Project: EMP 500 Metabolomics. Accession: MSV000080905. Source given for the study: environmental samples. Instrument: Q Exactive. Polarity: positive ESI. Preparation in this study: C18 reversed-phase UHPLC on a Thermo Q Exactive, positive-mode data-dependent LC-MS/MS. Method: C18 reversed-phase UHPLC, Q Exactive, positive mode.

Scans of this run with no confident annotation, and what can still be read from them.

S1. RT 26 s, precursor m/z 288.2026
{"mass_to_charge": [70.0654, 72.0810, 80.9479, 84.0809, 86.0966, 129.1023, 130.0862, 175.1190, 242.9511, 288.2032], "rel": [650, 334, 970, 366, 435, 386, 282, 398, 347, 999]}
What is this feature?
Best ion formula, uncertain: C12H26N5O3+. (p = 0.63).
Ranked candidates for C12H25N5O3 [M+H]+: LR dipeptide, CC(C)CC(N)C(=O)NC(CCCN=C(N)N)C(=O)O 0.13; Arginylleucine, CC(C)CC(NC(=O)C(N)CCCNC(=N)N)C(=O)O 0.04; other 0.83
Peak assignments: 70.0654 C4H8N+; 72.0810 C4H10N+; 84.0809 C5H10N+; 86.0966 C5H12N+; 129.1023 C6H13N2O+; 130.0862 C6H12NO2+; 175.1190 C6H15N4O2+; 288.2032 precursor

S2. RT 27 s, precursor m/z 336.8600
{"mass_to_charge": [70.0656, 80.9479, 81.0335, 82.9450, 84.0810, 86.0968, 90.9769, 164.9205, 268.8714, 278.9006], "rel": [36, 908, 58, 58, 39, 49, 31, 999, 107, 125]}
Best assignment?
Likely inorganic or metal-containing ion. (p = 0.80)

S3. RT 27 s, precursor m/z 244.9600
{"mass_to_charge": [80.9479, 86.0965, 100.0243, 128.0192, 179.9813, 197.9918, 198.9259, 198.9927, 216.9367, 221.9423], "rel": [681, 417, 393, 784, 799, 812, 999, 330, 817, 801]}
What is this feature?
Likely inorganic or metal-containing ion. (p = 0.80)

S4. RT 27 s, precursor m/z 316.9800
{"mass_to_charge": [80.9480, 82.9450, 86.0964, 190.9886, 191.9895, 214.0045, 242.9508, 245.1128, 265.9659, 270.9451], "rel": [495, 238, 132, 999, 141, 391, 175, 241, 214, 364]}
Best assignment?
Likely inorganic or metal-containing ion. (p = 0.80)

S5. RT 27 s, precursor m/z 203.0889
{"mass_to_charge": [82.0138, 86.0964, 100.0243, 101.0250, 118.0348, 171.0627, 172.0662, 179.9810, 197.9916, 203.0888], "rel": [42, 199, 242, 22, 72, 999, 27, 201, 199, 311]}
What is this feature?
Losses from the precursor: CH4O to 171.0627. No formula scored well. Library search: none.

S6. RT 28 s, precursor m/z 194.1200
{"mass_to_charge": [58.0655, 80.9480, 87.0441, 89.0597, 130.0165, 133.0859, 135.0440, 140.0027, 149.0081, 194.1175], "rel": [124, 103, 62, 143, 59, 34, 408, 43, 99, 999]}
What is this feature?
By mass alone: 89.0597 C4H9O2+, 58.0655 C3H8N+. Commonly read as 89.0597 (polyethylene glycol unit), though other structures fit. No formula scored well. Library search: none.

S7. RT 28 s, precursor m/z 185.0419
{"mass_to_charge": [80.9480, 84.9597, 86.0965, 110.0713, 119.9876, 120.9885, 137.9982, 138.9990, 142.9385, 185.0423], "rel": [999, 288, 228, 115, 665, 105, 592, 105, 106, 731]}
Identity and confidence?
No formula scored well. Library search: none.

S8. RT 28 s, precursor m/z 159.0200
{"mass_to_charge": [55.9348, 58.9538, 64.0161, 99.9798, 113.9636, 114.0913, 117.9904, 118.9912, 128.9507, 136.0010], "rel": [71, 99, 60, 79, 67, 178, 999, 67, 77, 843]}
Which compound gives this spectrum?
Likely inorganic or metal-containing ion. A better scan would help confirm this. (p = 0.78)

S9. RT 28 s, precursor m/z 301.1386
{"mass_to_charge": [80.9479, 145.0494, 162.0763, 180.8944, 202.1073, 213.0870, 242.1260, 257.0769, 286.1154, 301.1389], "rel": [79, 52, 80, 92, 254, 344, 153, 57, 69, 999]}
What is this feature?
Best ion formula, uncertain: C13H21N2O6+. This ion alone may not settle the call. (p = 0.72).
Peak assignments: 145.0494 C6H9O4+; 162.0763 C6H12NO4+; 202.1073 C9H16NO4+ (loss of C4H5NO2); 213.0870 C9H13N2O4+ (loss of C4H8O2); 242.1260 C11H18N2O4+•; 257.0769 C10H13N2O6+ (loss of C3H8); 286.1154 C12H18N2O6+•; 301.1389 precursor

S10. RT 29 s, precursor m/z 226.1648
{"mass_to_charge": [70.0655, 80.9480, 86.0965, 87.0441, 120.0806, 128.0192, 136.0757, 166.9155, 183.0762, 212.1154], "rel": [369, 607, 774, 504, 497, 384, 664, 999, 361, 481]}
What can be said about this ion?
Ion formula C9H24NO5+; adduct and structure open. A better scan would help confirm this.

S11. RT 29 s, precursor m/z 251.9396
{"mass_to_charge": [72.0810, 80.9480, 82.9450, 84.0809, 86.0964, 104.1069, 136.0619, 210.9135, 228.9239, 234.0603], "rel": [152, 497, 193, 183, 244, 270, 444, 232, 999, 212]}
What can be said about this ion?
Likely inorganic or metal-containing ion. A better scan would help confirm this. (p = 0.78)

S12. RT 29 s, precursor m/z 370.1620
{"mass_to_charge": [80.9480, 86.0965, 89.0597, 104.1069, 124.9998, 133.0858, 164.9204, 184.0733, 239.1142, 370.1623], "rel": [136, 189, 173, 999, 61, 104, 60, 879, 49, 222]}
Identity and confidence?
Tentatively the lipid LPC 6:1;O (C14H28NO8P, [M+H]+). (p = 0.83).
Peak assignments: 86.0965 C5H12N+; 89.0597 C4H9O2+; 104.1069 C5H14NO+; 124.9998 C2H6O4P+; 184.0733 C5H15NO4P+; 370.1623 precursor

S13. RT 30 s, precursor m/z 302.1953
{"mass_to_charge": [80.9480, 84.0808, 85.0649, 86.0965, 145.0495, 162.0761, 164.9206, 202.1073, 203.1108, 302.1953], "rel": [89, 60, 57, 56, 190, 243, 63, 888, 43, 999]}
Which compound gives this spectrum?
Likely CC1(C)CC(O)CC(C)(C)N1CCOC(=O)CCC(=O)O (C15H27NO5, [M+H]+). (p = 0.72).
Ranked candidates for C15H27NO5 [M+H]+: CC1(C)CC(O)CC(C)(C)N1CCOC(=O)CCC(=O)O 0.72; other 0.28
Peak assignments: 84.0808 C5H10N+ tetrahydropyridinium (piperidine type); 85.0649 C5H9O+; 86.0965 C5H12N+; 145.0495 C6H9O4+ (*CCOC(=O)CCC(=O)O); 162.0761 C6H12NO4+; 202.1073 C9H16NO4+; 302.1953 precursor

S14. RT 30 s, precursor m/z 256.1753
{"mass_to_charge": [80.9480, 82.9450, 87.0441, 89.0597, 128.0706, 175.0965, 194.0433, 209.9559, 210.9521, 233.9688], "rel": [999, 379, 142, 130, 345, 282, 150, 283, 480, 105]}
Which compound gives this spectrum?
Ion formula C10H26NO6+; adduct and structure open. Much of the strong signal is not assigned to this ion.

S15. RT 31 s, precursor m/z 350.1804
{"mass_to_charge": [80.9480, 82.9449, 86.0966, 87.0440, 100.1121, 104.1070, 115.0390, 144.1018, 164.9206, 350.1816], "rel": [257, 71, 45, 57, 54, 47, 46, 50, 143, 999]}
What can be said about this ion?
Ion formula C15H28NO8+; adduct and structure open. A better scan would help confirm this.

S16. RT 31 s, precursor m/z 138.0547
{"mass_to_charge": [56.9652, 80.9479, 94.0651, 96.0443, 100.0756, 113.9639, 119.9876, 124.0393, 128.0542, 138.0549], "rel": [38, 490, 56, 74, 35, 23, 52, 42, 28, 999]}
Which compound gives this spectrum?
Ion formula C7H8NO2+; adduct and structure open.

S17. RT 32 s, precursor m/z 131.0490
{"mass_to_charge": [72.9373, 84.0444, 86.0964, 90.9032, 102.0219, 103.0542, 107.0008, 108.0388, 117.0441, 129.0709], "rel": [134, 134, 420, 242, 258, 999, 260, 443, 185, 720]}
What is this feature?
Losses from the precursor: CO to 103.0542. By mass alone: 103.0542 C8H7+. No formula scored well. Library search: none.

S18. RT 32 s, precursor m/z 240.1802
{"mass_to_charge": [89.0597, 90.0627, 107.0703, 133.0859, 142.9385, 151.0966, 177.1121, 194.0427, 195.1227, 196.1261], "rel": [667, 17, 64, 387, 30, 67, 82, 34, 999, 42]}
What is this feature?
Likely 3,6,9,12-Tetraoxatetradecan-1-ol, CCOCCOCCOCCOCCO (C10H22O5, [M+NH4]+). Class: Organooxygen compounds. (p = 0.73).
Ranked candidates for C10H22O5 [M+NH4]+: 3,6,9,12-Tetraoxatetradecan-1-ol, CCOCCOCCOCCOCCO 0.73; other 0.27
Peak assignments: 89.0597 C4H9O2+; 107.0703 C4H11O3+ (*OCCOCCO); 151.0966 C6H15O4+ (*OCCOCCOCCO); 177.1121 C8H17O4+ (loss of C2H9NO); 195.1227 C8H19O5+ (loss of C2H7N)

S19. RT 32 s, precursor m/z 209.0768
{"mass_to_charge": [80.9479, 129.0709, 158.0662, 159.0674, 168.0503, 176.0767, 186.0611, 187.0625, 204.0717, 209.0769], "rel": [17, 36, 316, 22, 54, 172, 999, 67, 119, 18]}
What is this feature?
Best ion formula, uncertain: C6H13N2O6+. This ion alone may not settle the call. Much of the strong signal is not assigned to this ion.

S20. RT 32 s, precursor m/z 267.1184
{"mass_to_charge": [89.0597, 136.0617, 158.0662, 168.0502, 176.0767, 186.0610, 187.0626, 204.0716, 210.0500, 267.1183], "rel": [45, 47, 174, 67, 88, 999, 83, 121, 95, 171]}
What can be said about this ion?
Best ion formula, uncertain: C9H19N2O7+. This ion alone may not settle the call. (p = 0.61).
Peak assignments: 89.0597 C4H9O2+; 168.0502 C4H10NO6+ (loss of C5H9NO); 186.0610 C4H12NO7+ (loss of C5H7N); 267.1183 precursor

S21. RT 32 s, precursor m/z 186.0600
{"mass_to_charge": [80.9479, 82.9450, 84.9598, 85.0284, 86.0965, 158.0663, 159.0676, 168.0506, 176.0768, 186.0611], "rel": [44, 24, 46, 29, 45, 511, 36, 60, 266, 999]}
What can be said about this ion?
Losses from the precursor: H2O to 168.0506, CO to 158.0663. By mass alone: 85.0284 C4H5O2+. No formula scored well. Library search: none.

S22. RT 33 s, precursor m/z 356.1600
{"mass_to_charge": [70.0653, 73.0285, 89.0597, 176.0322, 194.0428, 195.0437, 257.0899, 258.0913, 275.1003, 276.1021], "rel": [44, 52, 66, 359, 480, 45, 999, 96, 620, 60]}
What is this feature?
By mass alone: 89.0597 C4H9O2+, 73.0285 C3H5O2+. No formula scored well. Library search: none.

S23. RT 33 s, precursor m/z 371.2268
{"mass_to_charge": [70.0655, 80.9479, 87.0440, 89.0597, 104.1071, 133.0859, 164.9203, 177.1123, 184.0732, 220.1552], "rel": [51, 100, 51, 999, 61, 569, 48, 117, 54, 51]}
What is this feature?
Likely Octaethylene glycol, OCCOCCOCCOCCOCCOCCOCCOCCO (C16H34O9, [M+H]+). Class: Organooxygen compounds. (p = 0.71).
Ranked candidates for C16H34O9 [M+H]+: Octaethylene glycol, OCCOCCOCCOCCOCCOCCOCCOCCO 0.71; other 0.29
Peak assignments: 87.0440 C4H7O2+; 89.0597 C4H9O2+ (*CCOCCO); 177.1123 C8H17O4+ (*CCOCCOCCOCCO)

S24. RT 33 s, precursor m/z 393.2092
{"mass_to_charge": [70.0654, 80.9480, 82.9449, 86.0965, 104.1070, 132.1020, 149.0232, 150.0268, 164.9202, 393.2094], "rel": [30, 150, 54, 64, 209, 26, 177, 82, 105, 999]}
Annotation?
By mass alone: 132.1020 C6H14NO2+, 104.1070 C5H14NO+, 86.0965 C5H12N+, 70.0654 C4H8N+. Commonly read as 104.1070 (choline), 86.0965 (leucine or isoleucine immonium), though other structures fit. No formula scored well. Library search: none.

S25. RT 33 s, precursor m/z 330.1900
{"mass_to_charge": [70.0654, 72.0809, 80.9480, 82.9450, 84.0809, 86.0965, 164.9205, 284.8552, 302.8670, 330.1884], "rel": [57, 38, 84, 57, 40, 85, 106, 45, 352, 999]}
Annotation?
By mass alone: 86.0965 C5H12N+, 84.0809 C5H10N+, 72.0809 C4H10N+, 70.0654 C4H8N+. Commonly read as 86.0965 (leucine or isoleucine immonium), 70.0654 (proline immonium), though other structures fit. No formula scored well. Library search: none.

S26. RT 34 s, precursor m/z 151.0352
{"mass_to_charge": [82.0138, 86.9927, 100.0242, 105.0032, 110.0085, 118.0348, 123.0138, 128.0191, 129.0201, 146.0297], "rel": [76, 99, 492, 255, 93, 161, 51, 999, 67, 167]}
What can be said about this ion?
Probably not a sample metabolite as such: magnesium adduct ion, MgC5H7N2O2+. (p = 0.79)

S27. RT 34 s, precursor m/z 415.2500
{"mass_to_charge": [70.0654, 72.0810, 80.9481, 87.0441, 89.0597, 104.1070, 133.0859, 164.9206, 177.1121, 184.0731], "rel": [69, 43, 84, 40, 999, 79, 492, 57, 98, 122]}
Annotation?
By mass alone: 104.1070 C5H14NO+, 89.0597 C4H9O2+, 70.0654 C4H8N+. Commonly read as 89.0597 (polyethylene glycol unit), though other structures fit. No formula scored well. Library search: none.

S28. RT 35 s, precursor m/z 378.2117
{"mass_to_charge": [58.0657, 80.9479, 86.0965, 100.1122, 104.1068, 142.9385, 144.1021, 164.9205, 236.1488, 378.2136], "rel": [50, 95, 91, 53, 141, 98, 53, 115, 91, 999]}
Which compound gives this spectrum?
Best ion formula, uncertain: C17H32NO8+. This ion alone may not settle the call. (p = 0.68).
Peak assignments: 58.0657 C3H8N+; 86.0965 C5H12N+; 100.1122 C6H14N+; 104.1068 C5H14NO+; 144.1021 C7H14NO2+; 236.1488 C10H22NO5+; 378.2136 precursor

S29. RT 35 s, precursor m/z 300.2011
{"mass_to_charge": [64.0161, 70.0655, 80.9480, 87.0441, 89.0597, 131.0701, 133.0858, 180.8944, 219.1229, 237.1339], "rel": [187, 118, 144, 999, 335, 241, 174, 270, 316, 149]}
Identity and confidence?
Likely Hexaethylene glycol, OCCOCCOCCOCCOCCOCCO (C12H26O7, [M+NH4]+). Class: Organooxygen compounds. (p = 0.77).
Ranked candidates for C12H26O7 [M+NH4]+: Hexaethylene glycol, OCCOCCOCCOCCOCCOCCO 0.77; other 0.23
Peak assignments: 87.0441 C4H7O2+; 89.0597 C4H9O2+ (*CCOCCO); 131.0701 C6H11O3+; 219.1229 C10H19O5+ (loss of C2H11NO2); 237.1339 C10H21O6+ (*OCCOCCOCCOCCOCCO)

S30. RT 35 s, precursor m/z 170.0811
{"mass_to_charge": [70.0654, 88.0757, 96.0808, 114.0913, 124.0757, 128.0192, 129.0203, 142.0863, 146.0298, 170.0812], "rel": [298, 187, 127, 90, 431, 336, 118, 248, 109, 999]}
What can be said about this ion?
Ion C8H12NO3+, likely [M+H]+ of C8H11NO3; structure open. (p = 0.80).
Peak assignments: 70.0654 C4H8N+; 88.0757 C4H10NO+ (loss of C4H2O2); 96.0808 C6H10N+ (loss of C2H2O3); 114.0913 C6H12NO+ (loss of C2O2); 124.0757 C7H10NO+ (loss of CH2O2); 142.0863 C7H12NO2+ (loss of CO); 170.0812 precursor

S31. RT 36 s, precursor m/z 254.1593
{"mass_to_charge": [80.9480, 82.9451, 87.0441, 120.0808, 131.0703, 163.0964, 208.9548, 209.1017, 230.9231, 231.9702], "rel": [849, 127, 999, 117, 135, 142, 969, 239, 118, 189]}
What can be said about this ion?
Ion C10H24NO6+, likely [M+NH4]+ of C10H20O6; structure open. Much of the strong signal is not assigned to this ion.

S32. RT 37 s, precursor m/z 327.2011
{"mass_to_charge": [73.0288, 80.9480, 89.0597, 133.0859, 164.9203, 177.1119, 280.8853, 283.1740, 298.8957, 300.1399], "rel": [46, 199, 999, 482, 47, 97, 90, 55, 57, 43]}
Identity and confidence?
Likely heptaethylene glycol, OCCOCCOCCOCCOCCOCCOCCO (C14H30O8, [M+H]+). A better scan would help confirm this. (p = 0.82).
Ranked candidates for C14H30O8 [M+H]+: heptaethylene glycol, OCCOCCOCCOCCOCCOCCOCCO 0.82; other 0.18
Peak assignments: 73.0288 C3H5O2+; 89.0597 C4H9O2+ (*CCOCCO); 177.1119 C8H17O4+ (*CCOCCOCCOCCO)

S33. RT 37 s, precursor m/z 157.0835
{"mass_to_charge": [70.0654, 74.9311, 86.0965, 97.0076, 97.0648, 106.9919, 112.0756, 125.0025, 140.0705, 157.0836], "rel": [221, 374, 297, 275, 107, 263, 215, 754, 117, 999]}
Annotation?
By mass alone: 112.0756 C6H10NO+. No formula scored well. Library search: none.

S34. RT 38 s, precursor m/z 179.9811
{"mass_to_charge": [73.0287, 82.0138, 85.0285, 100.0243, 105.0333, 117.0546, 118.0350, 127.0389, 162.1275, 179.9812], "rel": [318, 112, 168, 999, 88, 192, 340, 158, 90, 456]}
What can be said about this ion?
Losses from the precursor: SO3 to 100.0243. No formula scored well. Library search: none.
